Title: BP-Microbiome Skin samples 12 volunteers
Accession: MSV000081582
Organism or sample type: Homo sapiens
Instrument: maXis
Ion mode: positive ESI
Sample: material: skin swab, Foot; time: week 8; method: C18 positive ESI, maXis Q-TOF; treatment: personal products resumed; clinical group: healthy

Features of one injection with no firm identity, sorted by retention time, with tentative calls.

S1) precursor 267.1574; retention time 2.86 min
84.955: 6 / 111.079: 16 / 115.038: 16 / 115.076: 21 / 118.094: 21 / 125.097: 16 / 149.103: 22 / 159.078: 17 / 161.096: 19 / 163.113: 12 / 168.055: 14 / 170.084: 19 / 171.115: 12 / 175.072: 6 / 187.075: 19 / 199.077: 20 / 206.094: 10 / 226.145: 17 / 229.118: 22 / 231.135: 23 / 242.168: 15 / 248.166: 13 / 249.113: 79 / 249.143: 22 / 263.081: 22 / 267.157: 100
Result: Best ion formula, uncertain: C15H23O4+. A better scan would help confirm this. Some main peaks are unassigned, so the spectrum may be mixed.

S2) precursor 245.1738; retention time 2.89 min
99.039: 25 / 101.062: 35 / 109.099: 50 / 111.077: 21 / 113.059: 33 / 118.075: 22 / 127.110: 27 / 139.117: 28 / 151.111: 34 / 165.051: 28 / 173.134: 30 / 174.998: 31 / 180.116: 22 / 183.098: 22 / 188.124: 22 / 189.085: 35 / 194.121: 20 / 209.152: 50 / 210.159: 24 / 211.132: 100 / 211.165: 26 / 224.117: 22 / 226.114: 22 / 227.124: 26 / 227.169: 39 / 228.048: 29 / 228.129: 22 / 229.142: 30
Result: Best ion formula, uncertain: C13H25O4+. A better scan would help confirm this. Some main peaks are unassigned, so the spectrum may be mixed.

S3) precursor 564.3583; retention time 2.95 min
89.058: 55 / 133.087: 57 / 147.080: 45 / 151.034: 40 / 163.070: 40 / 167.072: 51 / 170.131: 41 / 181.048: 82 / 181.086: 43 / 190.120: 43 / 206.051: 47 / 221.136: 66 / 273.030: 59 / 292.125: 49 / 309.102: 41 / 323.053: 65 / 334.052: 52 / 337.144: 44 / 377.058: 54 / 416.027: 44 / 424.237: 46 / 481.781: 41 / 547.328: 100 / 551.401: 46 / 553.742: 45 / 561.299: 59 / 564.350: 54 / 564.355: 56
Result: Best ion formula, uncertain: C24H54NO13+. A better scan would help confirm this.

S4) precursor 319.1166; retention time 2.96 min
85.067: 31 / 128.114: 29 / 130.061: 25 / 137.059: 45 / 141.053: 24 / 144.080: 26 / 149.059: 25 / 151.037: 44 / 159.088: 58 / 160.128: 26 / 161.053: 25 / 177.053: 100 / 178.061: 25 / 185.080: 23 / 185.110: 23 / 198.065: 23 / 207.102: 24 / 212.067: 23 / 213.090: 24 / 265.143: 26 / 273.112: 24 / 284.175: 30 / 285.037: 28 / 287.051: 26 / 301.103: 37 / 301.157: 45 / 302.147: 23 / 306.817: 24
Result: Best ion formula, uncertain: C17H19O6+. Some main peaks are unassigned, so the spectrum may be mixed.

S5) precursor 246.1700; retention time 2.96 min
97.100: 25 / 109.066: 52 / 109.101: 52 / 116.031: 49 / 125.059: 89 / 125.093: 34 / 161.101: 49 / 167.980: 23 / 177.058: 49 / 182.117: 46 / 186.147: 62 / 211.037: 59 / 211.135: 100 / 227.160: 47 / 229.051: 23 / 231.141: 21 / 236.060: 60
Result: Best ion formula, uncertain: C12H24NO4+. Confidence 0.70.
Fragment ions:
211.135 C12H19O3+ (loss of H2O + NH3)
186.147 C10H20NO2+ (loss of C2H4O2)
182.117 C10H16NO2+ (loss of C2H8O2)
125.059 C7H9O2+ (loss of C5H15NO2)
109.101 C8H13+ (loss of C4H11NO4)
109.066 C7H9O+ (loss of C5H15NO3)
97.100 C7H13+ (loss of C5H11NO4)

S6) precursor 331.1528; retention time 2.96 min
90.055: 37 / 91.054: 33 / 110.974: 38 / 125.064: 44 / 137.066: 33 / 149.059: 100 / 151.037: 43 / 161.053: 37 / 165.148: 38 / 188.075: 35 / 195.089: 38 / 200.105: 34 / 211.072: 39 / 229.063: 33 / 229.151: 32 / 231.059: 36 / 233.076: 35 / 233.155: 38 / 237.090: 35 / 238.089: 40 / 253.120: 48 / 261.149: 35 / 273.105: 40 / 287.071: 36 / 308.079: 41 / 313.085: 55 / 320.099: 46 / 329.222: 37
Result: Best ion formula, uncertain: C19H23O5+. A better scan would help confirm this. Some main peaks are unassigned, so the spectrum may be mixed.

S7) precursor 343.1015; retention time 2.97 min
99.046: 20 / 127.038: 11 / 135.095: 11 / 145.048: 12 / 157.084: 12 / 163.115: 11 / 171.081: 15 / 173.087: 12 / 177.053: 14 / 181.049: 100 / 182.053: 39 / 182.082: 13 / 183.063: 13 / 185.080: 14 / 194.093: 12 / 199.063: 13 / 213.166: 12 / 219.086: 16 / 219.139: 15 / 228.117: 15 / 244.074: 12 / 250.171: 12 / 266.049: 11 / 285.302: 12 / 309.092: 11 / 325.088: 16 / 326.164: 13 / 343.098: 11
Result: Best ion formula, uncertain: C15H19O9+. A better scan would help confirm this. Some main peaks are unassigned, so the spectrum may be mixed.

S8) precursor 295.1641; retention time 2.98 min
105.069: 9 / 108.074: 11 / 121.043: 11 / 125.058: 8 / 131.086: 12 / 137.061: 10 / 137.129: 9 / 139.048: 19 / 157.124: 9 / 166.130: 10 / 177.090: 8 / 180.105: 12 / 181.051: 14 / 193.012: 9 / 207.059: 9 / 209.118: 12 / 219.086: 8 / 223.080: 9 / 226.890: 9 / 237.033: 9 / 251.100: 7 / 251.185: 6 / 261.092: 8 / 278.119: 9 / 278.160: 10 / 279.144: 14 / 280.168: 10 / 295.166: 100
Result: Best ion formula, uncertain: C15H23N2O4+. The call may need more than this one scan.

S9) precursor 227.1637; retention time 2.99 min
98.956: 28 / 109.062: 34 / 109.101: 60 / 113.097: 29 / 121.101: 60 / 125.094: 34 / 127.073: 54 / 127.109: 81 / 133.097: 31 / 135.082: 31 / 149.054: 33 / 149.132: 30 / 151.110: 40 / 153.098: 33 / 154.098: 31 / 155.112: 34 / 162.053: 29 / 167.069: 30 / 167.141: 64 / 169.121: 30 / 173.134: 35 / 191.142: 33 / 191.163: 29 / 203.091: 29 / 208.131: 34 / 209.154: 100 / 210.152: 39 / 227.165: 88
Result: Composition C13H23O3+; not identified further. Some main peaks are unassigned, so the spectrum may be mixed.

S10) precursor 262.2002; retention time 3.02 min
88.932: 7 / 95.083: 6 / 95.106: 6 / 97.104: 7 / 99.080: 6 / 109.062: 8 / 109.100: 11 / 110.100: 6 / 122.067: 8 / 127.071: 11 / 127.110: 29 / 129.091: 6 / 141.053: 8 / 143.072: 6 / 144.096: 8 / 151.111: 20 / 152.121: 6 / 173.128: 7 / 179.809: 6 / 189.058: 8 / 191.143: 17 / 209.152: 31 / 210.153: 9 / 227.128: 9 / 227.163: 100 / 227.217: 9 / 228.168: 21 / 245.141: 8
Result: Best ion formula, uncertain: C13H28NO4+. A better scan would help confirm this. Confidence 0.89.
Structure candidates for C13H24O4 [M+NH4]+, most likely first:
CC(C)CCCCC(O)C1CC(CO)OC1=O (0.15)
6-(1-hydroxybutyl)-2,2,6-trimethyloxane-3-carboxylic acid, CCCC(O)C1(C)CCC(C(=O)O)C(C)(C)O1 (0.06)
something else (0.79)
Fragment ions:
227.163 C13H23O3+ (loss of H2O + NH3)
209.152 C13H21O2+ (loss of 2 H2O + NH3)
191.143 C13H19O+ (loss of H9NO3)
151.111 C10H15O+ (loss of C3H13NO3)
141.053 C7H9O3+ (loss of C6H19NO)
129.091 C7H13O2+ (loss of C6H15NO2)
109.100 C8H13+ (loss of C5H15NO4)
99.080 C6H11O+ (loss of C7H17NO3)

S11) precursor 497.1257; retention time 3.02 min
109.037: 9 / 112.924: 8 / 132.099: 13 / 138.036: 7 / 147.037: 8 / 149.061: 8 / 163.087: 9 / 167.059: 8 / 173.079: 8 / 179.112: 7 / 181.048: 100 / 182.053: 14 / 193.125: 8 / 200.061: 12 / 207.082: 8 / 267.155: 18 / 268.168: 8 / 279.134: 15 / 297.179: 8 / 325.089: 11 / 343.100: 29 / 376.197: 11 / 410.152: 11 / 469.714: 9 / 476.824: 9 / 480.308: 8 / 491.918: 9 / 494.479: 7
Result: C22H25O13+; most likely C22H24O13 as [M+H]+. No structure assigned. A better scan would help confirm this. Confidence 0.73.
Structure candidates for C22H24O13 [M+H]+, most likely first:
COc1cc(C(=O)OCC2OC(Oc3cc(C(=O)O)ccc3O)C(O)C(O)C2O)cc(OC)c1O (0.10)
COc1cc(C(=O)OCC2OC(Oc3ccc(O)c(C(=O)O)c3)C(O)C(O)C2O)cc(OC)c1O (0.06)
something else (0.84)
Fragment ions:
343.100 C15H19O9+ (loss of C7H6O4)
325.089 C15H17O8+ (loss of C7H8O5)
181.048 C9H9O4+

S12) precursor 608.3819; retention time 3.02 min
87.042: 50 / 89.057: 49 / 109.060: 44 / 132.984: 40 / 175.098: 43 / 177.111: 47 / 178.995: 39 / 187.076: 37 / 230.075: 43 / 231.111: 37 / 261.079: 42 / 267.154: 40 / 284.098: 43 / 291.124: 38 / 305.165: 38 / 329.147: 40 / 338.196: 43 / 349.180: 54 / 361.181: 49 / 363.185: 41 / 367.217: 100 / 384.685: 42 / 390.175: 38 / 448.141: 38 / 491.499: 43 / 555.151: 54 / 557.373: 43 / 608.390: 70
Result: Best ion formula, uncertain: C26H58NO14+. A better scan would help confirm this.

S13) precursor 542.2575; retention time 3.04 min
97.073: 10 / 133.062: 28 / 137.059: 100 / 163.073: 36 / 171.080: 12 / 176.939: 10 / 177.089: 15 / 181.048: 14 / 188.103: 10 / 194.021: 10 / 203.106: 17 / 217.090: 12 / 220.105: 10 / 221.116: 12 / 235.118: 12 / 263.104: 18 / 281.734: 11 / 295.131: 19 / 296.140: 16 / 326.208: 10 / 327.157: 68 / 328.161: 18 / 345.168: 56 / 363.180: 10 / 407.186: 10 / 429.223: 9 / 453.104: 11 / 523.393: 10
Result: C26H40NO11+; most likely C26H36O11 as [M+NH4]+. No structure assigned. Confidence 0.78.
Structure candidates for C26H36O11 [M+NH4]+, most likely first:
Secoisolariciresinol monoglucoside, COc1cc(CC(CO)C(COC2OC(CO)C(O)C(O)C2O)Cc2ccc(O)c(OC)c2)ccc1O (0.30)
COc1cc(CC(CO)C(CO)Cc2ccc(OC3OC(CO)C(O)C(O)C3O)c(OC)c2)ccc1O (0.20)
COc1cc(CCC(OC2OC(CO)C(O)C(O)C2O)C(O)CCCc2ccc(O)c(O)c2)ccc1O (0.04)
something else (0.46)
Fragment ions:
407.186 C25H27O5+ (loss of CH13NO6)
363.180 C20H27O6+ (loss of C6H13NO5)
345.168 C20H25O5+ (loss of C6H15NO6)
295.131 C19H19O3+
263.104 C18H15O2+
235.118 C10H19O6+
221.116 C13H17O3+
203.106 C13H15O2+
181.048 C9H9O4+
171.080 C12H11O+
137.059 C8H9O2+

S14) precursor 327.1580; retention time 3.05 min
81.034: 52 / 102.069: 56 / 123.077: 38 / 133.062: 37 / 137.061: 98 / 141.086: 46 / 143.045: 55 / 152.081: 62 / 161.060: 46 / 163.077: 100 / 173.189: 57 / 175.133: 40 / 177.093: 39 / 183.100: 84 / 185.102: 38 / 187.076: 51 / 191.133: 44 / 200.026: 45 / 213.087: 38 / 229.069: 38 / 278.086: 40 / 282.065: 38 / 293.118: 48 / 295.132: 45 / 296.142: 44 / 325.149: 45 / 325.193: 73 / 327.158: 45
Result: Best ion formula, uncertain: C20H23O4+. Some main peaks are unassigned, so the spectrum may be mixed.

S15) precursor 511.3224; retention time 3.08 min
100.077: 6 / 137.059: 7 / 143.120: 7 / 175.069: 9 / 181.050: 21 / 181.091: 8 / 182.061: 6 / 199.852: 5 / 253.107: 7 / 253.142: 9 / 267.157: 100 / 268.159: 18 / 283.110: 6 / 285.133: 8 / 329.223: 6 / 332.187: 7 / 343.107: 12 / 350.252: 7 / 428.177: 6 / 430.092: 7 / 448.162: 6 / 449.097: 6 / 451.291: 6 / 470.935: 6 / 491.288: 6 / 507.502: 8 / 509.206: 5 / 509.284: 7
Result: Composition C26H48NaO8+; not identified further. A better scan would help confirm this. Confidence 0.96.
Fragment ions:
253.107 C13H17O5+
181.050 C9H9O4+
137.059 C8H9O2+
